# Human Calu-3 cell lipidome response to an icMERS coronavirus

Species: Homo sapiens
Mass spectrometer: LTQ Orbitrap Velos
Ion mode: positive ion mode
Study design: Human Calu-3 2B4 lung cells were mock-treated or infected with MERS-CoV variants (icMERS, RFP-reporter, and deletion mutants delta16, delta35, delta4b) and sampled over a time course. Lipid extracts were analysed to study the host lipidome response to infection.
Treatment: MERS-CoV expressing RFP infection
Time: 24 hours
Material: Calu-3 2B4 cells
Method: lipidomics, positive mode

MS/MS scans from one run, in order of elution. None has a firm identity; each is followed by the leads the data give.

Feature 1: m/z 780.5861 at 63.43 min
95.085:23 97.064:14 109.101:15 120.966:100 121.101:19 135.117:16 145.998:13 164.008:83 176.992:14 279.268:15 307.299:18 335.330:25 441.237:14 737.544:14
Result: By mass alone: 135.117 C10H15+, 121.101 C9H13+, 109.101 C8H13+, 97.064 C6H9O+, 95.085 C7H11+.

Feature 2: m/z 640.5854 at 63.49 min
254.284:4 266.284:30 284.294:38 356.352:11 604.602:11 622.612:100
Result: Ion formula C39H78NO5+; adduct and structure open. Much of the strong signal is not assigned to this ion.

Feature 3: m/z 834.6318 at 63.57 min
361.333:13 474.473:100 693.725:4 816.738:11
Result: Ion formula C49H89NO7P+; adduct and structure open. This scan alone may not settle the call.

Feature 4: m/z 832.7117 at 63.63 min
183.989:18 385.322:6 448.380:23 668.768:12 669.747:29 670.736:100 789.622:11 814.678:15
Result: Ion formula probably C48H96NO9+. What was isolated is the M+2 isotope of that ion.

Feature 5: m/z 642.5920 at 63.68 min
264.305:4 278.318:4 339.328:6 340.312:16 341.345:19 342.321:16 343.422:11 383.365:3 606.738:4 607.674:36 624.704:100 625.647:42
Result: Ion formula probably C39H78NO5+. What was isolated is the M+2 isotope of that ion.

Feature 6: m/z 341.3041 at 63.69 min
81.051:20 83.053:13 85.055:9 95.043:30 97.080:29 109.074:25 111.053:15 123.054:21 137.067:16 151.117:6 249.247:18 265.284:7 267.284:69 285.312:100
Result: Ion formula C21H41O3+; adduct and structure open. This scan alone may not settle the call.

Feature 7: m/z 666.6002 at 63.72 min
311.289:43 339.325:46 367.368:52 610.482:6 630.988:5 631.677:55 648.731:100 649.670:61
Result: Ion formula probably C41H80NO5+. This scan alone may not settle the call. Much of the strong signal is not assigned to this ion.

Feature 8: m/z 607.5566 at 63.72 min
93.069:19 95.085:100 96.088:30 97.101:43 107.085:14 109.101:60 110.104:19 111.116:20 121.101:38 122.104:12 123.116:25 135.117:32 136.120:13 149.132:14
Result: By mass alone: 149.132 C11H17+, 135.117 C10H15+, 123.116 C9H15+, 121.101 C9H13+, 111.116 C8H15+, 109.101 C8H13+, 107.085 C8H11+, 97.101 C7H13+, 95.085 C7H11+, 93.069 C7H9+.

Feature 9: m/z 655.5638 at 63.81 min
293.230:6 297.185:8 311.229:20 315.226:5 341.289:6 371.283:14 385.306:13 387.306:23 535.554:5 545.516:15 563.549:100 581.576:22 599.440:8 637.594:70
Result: Ion formula probably C43H75O4+. This scan alone may not settle the call.

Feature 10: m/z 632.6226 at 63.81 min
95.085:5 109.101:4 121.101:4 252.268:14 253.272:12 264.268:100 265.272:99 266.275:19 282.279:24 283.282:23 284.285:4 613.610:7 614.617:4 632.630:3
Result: Ion formula probably C42H80NO2+. What was isolated is the M+2 isotope of that ion.

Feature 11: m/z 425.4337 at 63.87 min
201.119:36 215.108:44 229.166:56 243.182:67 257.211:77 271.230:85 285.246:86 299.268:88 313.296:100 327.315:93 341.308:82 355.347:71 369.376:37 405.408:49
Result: Ion formula probably C28H57O2+. Much of the strong signal is not assigned to this ion.

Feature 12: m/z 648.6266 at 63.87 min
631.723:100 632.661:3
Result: Ion formula C42H82NO3+; adduct and structure open. This scan alone may not settle the call. Much of the strong signal is not assigned to this ion.

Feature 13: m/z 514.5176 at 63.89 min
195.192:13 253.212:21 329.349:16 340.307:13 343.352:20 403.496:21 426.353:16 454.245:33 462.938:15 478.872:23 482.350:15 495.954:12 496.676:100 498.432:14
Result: Ion formula probably C32H68NO3+. This scan alone may not settle the call.

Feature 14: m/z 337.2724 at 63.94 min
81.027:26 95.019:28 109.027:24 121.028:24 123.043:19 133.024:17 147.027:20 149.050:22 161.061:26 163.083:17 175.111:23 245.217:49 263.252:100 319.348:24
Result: Ion formula probably C21H37O3+. This scan alone may not settle the call.

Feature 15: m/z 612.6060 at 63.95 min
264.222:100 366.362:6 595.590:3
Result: Ion formula C42H78NO+; adduct and structure open. This ion alone may not settle the call. Much of the strong signal is not assigned to this ion.

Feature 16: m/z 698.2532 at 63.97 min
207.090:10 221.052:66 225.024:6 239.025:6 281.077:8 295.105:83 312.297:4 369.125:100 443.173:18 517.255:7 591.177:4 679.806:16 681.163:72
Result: Likely siloxane background ion. This scan alone may not settle the call.

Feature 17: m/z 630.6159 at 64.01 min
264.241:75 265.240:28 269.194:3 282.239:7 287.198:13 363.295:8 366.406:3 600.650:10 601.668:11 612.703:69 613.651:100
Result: Ion formula C42H80NO2+; adduct and structure open. This scan alone may not settle the call. Much of the strong signal is not assigned to this ion.

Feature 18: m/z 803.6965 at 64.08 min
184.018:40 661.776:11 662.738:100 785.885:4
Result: Probably PE-Cer 44:0;O2, C46H95N2O6P, as [M+H]+. This scan alone may not settle the call.

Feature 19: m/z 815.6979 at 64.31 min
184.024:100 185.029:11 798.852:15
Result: Ion formula C47H96N2O6P+; adduct and structure open.

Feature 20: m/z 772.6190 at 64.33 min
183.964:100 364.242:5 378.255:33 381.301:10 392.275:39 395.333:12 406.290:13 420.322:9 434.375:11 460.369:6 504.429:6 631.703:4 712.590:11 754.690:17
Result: Ion formula probably C44H87NO7P+.
Peaks: 434.375 = C24H53NO3P+; 420.322 = C22H47NO4P+; 183.964 = C2H3NO7P+

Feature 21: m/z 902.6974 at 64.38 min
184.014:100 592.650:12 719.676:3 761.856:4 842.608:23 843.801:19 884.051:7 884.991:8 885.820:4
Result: Probably PC O-44:4, C52H98NO7P, as [M+Na]+. This ion alone may not settle the call.

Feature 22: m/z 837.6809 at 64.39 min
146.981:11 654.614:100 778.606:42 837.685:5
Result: Probably SM 42:1;O2, C47H95N2O6P, as [M+Na]+.
Peaks: 837.685 = precursor; 778.606 = C44H86NNaO6P+ (C3H9N lost); 146.981 = C2H5NaO4P+

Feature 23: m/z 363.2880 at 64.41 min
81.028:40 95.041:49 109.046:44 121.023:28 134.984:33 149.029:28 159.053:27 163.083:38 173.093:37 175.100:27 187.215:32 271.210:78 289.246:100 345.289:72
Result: Ion formula C23H39O3+; adduct and structure open. This scan alone may not settle the call.

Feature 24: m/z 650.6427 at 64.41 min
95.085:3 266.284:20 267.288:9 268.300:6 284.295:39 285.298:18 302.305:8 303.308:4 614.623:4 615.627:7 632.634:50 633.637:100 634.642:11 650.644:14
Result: Ion formula C42H84NO3+; adduct and structure open. This scan alone may not settle the call.

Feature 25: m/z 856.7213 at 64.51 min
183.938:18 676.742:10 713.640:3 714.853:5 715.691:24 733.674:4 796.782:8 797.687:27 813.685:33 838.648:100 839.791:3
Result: Ion formula probably C50H98NO9+. This scan alone may not settle the call.

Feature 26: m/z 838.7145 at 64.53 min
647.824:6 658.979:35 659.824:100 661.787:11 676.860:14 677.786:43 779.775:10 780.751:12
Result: Ion formula C50H96NO8+; adduct and structure open. This scan alone may not settle the call. Much of the strong signal is not assigned to this ion.

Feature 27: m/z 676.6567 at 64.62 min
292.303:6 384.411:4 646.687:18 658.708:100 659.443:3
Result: Likely inorganic or metal-containing ion. This scan alone may not settle the call.

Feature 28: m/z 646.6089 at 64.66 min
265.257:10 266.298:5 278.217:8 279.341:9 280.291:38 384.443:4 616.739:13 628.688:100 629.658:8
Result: Ion formula C40H81NNaO3+; adduct and structure open. This ion alone may not settle the call.

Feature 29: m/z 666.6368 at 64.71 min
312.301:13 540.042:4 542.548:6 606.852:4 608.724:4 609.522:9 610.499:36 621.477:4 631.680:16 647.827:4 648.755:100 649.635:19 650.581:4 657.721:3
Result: Ion formula probably C42H84NO4+. Much of the strong signal is not assigned to this ion.
